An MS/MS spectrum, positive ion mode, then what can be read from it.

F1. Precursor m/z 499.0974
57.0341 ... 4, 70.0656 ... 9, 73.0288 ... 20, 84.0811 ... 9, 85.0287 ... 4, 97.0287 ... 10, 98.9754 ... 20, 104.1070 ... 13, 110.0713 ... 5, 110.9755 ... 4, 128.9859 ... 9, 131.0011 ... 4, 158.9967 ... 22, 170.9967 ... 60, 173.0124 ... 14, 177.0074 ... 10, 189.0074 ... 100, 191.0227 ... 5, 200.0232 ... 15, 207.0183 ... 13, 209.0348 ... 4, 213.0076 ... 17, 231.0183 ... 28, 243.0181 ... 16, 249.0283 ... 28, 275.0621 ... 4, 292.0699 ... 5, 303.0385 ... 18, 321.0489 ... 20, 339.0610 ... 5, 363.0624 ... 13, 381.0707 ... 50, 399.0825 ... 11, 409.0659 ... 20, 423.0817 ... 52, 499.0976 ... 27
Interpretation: By mass alone: 110.0713 C5H8N3+, 104.1070 C5H14NO+, 97.0287 C5H5O2+, 84.0811 C5H10N+, 73.0288 C3H5O2+, 70.0656 C4H8N+. Retention 0.2 min.

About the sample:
Species: Mus musculus
MS platform: Q Exactive
Study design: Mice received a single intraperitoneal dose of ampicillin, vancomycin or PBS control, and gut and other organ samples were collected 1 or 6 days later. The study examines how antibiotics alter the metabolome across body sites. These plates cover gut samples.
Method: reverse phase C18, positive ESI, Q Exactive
Extract: methanol-water (1:1)
Data set: ABX 3D Mouse Plates 1-16
